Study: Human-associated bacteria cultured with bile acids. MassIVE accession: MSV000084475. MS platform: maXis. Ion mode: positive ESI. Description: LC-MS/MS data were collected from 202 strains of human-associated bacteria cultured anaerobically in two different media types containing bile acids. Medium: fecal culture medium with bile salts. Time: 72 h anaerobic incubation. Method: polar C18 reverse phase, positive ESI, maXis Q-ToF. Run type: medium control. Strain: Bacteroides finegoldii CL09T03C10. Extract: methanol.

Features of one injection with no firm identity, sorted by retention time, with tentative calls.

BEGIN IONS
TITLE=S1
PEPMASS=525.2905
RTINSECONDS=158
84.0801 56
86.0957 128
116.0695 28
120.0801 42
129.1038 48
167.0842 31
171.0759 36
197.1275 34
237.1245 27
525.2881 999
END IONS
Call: Low-mass fragments fit 171.0759 C7H11N2O3+, 120.0801 C8H10N+, 86.0957 C5H12N+, 84.0801 C5H10N+. Often a marker: 120.0801 (phenylalanine immonium), 86.0957 (leucine or isoleucine immonium), 84.0801 (lysine or pipecolate immonium); isomers are possible.

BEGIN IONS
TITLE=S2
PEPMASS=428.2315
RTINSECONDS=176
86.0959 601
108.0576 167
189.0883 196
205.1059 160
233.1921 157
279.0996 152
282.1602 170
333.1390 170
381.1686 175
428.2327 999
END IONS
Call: Low-mass fragments fit 86.0959 C5H12N+. Often a marker: 86.0959 (leucine or isoleucine immonium); isomers are possible.

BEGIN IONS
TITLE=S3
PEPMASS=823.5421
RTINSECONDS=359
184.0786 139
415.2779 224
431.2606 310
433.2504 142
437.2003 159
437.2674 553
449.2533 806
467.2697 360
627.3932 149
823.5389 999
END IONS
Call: No annotation.

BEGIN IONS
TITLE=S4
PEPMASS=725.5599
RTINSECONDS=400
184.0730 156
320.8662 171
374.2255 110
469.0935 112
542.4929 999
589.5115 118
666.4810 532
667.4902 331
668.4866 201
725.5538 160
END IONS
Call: Tentative composition C41H78N2O6P+. (p = 0.56).
Annotated peaks: 184.0730 = C5H15NO4P+; 542.4929 = C36H64NO2+; 667.4902 = C38H70NO6P+•; 668.4866 = C37H69N2O6P+•; 725.5538 = C41H78N2O6P+ precursor
